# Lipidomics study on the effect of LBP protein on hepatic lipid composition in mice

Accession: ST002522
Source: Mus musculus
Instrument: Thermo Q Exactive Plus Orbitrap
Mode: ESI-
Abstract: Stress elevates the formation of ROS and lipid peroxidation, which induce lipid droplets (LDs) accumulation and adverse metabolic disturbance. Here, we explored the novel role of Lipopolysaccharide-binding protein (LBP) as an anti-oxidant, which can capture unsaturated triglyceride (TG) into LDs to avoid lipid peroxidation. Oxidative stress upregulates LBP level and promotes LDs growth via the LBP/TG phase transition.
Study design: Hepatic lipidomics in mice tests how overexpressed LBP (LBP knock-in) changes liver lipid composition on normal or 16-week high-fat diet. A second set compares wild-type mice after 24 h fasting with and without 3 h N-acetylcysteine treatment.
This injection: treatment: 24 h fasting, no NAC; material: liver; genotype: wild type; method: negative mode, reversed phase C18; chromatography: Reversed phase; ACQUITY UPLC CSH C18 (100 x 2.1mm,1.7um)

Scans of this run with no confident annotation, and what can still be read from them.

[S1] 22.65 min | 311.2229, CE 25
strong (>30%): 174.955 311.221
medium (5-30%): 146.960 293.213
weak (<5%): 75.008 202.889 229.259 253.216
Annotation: Tentative composition C18H31O4-. Much of the strong signal is not assigned to this ion. The spectrum may be mixed.

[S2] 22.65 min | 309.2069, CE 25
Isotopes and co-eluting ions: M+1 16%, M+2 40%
strong (>30%): 291.197 [C18H27O3-] 309.208 [precursor]
medium (5-30%): 174.955 242.994 292.848
Annotation: Tentative composition C18H29O4-.

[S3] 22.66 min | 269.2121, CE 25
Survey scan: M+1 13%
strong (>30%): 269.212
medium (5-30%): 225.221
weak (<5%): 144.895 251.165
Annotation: Tentative composition C16H29O3-. A better scan would help confirm this.

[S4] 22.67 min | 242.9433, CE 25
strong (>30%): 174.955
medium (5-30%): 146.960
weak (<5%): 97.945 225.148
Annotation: Reads as inorganic or metal-containing ion. A better scan would help confirm this. The spectrum may be mixed.

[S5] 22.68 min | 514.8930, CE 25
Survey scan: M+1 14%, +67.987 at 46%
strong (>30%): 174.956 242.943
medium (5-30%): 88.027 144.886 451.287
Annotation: Reads as inorganic or metal-containing ion.

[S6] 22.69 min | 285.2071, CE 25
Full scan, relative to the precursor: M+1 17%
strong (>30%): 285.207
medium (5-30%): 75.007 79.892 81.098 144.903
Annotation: Composition C16H29O4-; not identified further.

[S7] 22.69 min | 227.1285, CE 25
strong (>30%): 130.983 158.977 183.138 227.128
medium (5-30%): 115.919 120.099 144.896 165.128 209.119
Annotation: Composition C12H19O4-; not identified further. The spectrum may be mixed.

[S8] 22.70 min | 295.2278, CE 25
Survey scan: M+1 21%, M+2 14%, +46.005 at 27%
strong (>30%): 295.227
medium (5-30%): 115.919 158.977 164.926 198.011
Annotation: Tentative composition C18H31O3-.

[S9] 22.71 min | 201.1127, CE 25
strong (>30%): 139.112 [C9H15O-] 201.113 [precursor]
medium (5-30%): 97.028 [C5H5O2-] 99.925 139.075 [C8H11O2-] 157.086 [C8H13O3-] 183.066 183.102 [C10H15O3-]
Annotation: Tentative composition C10H17O4-. The spectrum may be mixed.

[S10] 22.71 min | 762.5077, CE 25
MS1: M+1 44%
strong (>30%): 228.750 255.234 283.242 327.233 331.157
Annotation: Probably PE 38:6, C43H74NO8P, as [M-H]-.

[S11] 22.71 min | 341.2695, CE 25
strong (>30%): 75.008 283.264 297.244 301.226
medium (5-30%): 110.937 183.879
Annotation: Tentative composition C20H37O4-. A better scan would help confirm this. The spectrum may be mixed.

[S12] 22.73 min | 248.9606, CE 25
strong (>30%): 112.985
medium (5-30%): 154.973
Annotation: Reads as inorganic or metal-containing ion. A better scan would help confirm this. The spectrum may be mixed.

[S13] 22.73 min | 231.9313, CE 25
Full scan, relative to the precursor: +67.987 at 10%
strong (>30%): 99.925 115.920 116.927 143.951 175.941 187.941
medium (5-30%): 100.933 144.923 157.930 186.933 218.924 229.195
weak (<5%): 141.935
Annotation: Reads as inorganic or metal-containing ion.

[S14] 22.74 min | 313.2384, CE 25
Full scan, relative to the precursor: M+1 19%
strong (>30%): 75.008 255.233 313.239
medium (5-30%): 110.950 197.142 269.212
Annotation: Likely formula C18H34O4 ([M-H]-, ion C18H33O4-).

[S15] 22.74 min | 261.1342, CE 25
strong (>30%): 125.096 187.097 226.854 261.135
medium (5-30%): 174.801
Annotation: Tentative composition C12H21O6-. The spectrum may be mixed.

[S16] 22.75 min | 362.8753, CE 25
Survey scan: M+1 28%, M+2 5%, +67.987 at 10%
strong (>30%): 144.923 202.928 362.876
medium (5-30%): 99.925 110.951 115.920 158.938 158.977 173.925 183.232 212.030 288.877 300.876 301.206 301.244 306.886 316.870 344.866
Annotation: Reads as inorganic or metal-containing ion.

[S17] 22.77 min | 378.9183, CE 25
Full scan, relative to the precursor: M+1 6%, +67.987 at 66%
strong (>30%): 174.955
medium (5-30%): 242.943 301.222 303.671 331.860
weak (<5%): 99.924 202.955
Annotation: Reads as inorganic or metal-containing ion. A better scan would help confirm this.

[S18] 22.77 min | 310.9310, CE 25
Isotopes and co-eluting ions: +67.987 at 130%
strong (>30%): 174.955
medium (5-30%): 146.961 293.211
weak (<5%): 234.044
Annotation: Reads as inorganic or metal-containing ion.

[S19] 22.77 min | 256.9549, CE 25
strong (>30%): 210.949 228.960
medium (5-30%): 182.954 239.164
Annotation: Reads as inorganic or metal-containing ion. The spectrum may be mixed.

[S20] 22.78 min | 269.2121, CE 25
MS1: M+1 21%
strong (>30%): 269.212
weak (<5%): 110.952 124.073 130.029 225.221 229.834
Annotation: Composition C16H29O3-; not identified further. A better scan would help confirm this.

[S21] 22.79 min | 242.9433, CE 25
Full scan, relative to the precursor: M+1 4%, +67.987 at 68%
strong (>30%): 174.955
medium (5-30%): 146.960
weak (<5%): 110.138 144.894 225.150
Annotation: Reads as inorganic or metal-containing ion. A better scan would help confirm this.

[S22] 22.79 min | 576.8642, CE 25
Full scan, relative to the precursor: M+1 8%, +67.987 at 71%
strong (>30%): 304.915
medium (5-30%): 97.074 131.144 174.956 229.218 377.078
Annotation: Reads as inorganic or metal-containing ion. A better scan would help confirm this.

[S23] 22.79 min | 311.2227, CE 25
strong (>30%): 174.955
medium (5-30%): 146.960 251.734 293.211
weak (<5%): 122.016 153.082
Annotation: Tentative composition C18H31O4-. Much of the strong signal is not assigned to this ion. The spectrum may be mixed.

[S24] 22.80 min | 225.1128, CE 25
strong (>30%): 181.123 [C11H17O2-] 225.113 [precursor]
medium (5-30%): 168.047 207.103 [C12H15O3-]
Annotation: Tentative composition C12H17O4-. The spectrum may be mixed.

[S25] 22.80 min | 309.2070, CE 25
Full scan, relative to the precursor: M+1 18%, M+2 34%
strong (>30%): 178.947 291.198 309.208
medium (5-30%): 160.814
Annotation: Tentative composition C18H29O4-. A better scan would help confirm this.
